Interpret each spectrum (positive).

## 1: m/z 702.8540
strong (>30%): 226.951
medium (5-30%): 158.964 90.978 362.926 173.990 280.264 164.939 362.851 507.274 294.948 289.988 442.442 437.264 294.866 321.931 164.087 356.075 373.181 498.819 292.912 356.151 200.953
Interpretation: Reads as salt cluster ion (C7H14O21P2Na9+). A better scan would help confirm this. tR 404 s.

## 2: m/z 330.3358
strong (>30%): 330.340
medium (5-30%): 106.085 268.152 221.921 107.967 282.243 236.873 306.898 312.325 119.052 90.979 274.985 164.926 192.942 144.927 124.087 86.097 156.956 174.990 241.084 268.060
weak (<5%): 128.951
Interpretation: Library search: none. No formula scored well. Losses from the precursor: H2O to 312.325. By mass alone: 106.085 C4H12NO2+. tR 344 s.

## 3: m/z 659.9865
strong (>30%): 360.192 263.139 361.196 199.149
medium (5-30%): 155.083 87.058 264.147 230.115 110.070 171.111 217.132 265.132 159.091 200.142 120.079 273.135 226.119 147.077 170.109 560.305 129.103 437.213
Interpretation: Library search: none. No formula scored well. By mass alone: 159.091 C10H11N2+, 129.103 C6H13N2O+. Often a marker: 159.091 (tryptophan immonium); isomers are possible. tR 184 s.

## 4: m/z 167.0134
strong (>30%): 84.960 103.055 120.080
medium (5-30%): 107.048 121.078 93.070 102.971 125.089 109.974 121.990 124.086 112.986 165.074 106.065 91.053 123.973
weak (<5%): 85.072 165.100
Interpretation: Likely inorganic or metal-containing ion. tR 254 s.

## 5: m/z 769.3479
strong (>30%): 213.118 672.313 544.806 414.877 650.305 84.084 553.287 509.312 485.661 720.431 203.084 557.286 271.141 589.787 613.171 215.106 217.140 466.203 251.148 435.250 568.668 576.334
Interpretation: Tentative composition C39H50N6NaO9+. Another ion of the same compound would help confirm this. tR 208 s.

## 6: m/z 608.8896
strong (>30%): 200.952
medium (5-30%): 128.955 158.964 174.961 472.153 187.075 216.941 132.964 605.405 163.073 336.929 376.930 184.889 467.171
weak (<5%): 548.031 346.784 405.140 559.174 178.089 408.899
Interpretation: Likely inorganic or metal-containing ion. tR 385 s.

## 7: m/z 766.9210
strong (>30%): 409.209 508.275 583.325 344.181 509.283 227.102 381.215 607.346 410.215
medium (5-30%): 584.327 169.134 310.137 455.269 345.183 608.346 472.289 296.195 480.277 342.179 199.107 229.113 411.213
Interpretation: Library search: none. No formula scored well. By mass alone: 169.134 C9H17N2O+. tR 227 s.

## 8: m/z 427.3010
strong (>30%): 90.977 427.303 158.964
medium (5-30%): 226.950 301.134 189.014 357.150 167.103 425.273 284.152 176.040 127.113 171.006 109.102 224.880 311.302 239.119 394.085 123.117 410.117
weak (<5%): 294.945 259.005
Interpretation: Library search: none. No formula scored well. By mass alone: 127.113 C8H15O+, 123.117 C9H15+. tR 415 s.

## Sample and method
Source: Prevotella nigrescens
Acquired on: maXis
Strain: Prevotella nigrescens CC14M
Medium: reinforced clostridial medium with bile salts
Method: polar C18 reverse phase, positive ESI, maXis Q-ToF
Time: 72 h anaerobic incubation
Extract: methanol
Material: bacterial culture
Data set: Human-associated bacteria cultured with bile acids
